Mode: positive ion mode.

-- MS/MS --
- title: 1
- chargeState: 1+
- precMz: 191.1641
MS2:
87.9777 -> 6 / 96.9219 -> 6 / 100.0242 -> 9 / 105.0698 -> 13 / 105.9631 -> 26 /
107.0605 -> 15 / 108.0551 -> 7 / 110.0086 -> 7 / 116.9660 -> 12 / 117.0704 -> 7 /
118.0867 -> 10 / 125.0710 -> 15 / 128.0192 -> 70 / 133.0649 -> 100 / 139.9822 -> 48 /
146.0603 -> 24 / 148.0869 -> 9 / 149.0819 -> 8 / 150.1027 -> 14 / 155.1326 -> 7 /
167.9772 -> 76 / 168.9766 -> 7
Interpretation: Not annotated. tR 98 s.

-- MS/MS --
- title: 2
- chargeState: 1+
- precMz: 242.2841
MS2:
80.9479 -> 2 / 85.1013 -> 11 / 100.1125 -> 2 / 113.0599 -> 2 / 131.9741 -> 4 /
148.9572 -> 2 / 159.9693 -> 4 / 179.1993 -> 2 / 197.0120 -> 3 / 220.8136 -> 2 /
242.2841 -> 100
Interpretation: Ion formula C16H36N+; adduct and structure open. tR 110 s.

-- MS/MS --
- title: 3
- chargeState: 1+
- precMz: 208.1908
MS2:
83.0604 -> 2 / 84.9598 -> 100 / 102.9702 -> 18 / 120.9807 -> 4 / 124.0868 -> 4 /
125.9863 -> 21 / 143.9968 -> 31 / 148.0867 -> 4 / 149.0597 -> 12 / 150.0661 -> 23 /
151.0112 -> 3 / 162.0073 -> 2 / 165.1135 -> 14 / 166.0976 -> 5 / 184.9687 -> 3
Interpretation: Ion formula probably C10H26NO3+. This spectrum alone may not be enough to confirm it. Much of the strong signal is not assigned to this ion. tR 79 s.

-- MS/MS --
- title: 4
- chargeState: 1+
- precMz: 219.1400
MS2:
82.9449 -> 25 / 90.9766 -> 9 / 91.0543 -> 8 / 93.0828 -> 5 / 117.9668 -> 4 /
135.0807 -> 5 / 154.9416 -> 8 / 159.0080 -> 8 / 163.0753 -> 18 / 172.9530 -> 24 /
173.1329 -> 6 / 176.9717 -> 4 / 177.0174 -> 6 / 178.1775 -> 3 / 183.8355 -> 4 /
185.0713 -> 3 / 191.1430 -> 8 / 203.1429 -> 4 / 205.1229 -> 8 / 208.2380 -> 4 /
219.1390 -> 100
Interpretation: Unknown. tR 113 s.

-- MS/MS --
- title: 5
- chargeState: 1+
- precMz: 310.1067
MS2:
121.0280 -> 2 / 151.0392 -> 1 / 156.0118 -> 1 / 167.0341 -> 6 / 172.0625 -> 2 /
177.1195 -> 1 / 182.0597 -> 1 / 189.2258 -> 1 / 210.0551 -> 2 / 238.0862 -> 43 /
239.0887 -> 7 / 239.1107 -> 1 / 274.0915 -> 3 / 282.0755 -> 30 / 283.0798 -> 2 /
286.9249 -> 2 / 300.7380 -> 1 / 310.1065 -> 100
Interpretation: Ion formula probably C18H16NO4+. (p = 0.58). tR 64 s.
Peak assignments: 310.1065 = C18H16NO4+ (precursor); 282.0755 = C16H12NO4+; 238.0862 = C15H12NO2+; 210.0551 = C13H8NO2+; 167.0341 = C8H7O4+; 121.0280 = C7H5O2+

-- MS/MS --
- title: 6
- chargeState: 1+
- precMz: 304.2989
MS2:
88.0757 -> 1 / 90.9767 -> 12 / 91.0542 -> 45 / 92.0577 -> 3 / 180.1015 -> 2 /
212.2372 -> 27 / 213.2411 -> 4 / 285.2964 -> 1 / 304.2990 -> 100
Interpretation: Tentatively Benzododecinium, CCCCCCCCCCCC[N+](C)(C)Cc1ccccc1 or a related isomer (C21H38N, [M]+). This spectrum alone may not be enough to confirm it. (p = 0.65). tR 118 s.
Possible structures for C21H38N [M]+ (probability): Benzododecinium, CCCCCCCCCCCC[N+](C)(C)Cc1ccccc1, p=0.65; none of these, p=0.35
Peak assignments: 304.2990 = C21H38N+ (precursor); 212.2372 = C14H30N+; 91.0542 = C7H7+

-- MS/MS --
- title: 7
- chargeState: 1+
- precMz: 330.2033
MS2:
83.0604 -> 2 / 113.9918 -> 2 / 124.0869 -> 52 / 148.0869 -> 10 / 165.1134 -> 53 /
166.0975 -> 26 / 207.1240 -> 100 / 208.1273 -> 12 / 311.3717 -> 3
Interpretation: Not annotated. tR 63 s.

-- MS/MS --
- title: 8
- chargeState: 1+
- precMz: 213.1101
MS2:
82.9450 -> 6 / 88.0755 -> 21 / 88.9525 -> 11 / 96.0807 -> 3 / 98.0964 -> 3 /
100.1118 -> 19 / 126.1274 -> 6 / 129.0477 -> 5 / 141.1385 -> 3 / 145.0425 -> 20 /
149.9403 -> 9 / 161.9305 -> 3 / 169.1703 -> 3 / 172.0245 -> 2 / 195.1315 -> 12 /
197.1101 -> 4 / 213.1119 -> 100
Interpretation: Unassigned. tR 85 s.

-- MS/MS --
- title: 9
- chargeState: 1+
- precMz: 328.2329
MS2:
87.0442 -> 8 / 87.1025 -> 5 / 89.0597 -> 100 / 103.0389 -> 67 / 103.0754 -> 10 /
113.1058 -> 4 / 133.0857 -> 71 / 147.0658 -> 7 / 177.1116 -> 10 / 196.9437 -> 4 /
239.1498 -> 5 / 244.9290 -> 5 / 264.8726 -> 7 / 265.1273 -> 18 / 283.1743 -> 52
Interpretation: Tentatively CCOCCOCCOCCOCCOCCOCCO (C14H30O7, [M+NH4]+). Likely class: Organooxygen compounds. (p = 0.58). tR 57 s.
Possible structures for C14H30O7 [M+NH4]+ (probability): CCOCCOCCOCCOCCOCCOCCO, p=0.58; none of these, p=0.42
Peak assignments: 283.1743 = C12H27O7+; 239.1498 = C10H23O6+; 177.1116 = C8H17O4+; 147.0658 = C6H11O4+; 133.0857 = C6H13O3+; 103.0754 = C5H11O2+; 103.0389 = C4H7O3+; 89.0597 = C4H9O2+; 87.0442 = C4H7O2+

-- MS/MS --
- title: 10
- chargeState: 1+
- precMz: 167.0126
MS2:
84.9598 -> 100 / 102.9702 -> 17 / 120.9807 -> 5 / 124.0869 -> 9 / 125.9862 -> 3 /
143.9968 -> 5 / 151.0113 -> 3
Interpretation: Likely calcium adduct ion: CaC5H7N2O2+. (p = 0.89). tR 65 s.

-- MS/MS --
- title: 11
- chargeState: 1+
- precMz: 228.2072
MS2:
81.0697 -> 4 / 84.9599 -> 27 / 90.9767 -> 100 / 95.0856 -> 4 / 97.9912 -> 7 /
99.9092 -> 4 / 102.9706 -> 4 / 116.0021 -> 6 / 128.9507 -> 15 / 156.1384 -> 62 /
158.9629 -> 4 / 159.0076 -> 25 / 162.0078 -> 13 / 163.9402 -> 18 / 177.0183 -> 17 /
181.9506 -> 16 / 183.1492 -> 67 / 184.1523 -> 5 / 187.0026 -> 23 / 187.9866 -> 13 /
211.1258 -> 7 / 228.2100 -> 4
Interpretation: Ion formula probably C12H26N3O+. This spectrum alone may not be enough to confirm it. Much of the strong signal is not assigned to this ion. tR 89 s.

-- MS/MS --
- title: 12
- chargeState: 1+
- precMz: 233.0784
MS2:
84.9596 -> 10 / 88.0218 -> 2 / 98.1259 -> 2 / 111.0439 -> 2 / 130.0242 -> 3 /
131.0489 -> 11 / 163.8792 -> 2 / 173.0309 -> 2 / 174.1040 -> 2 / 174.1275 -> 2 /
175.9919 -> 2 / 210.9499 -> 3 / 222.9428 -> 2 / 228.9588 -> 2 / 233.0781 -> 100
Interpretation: Ion formula probably C11H14NaO4+. tR 84 s.

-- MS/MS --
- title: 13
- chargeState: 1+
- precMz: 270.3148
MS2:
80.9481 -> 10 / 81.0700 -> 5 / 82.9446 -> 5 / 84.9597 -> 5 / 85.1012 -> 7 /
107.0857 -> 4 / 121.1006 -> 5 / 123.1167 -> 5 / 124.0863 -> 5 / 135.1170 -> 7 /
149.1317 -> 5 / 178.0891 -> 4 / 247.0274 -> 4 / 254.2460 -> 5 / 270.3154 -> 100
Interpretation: Ion formula probably C18H40N+. tR 114 s.

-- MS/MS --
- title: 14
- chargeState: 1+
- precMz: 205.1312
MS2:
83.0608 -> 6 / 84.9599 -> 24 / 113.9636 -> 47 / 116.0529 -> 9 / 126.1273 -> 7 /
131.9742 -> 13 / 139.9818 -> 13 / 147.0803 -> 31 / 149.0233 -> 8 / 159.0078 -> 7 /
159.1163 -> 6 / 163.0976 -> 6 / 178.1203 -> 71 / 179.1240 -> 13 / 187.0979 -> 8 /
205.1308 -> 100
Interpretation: Ion formula C10H18N2NaO+; adduct and structure open. This ion alone may not settle the call. tR 89 s.

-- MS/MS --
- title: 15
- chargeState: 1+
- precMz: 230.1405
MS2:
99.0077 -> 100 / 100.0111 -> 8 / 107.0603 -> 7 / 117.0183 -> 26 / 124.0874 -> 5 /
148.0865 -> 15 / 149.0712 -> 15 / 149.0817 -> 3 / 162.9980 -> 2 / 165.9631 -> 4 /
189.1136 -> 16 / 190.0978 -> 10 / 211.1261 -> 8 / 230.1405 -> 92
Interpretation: Ion formula probably C12H16N5+. This scan alone may not settle the call. tR 129 s.

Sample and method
MS platform: Q Exactive
Run type: blank
Data set: ONR MouseStudy
Tags: Sleep Disruption
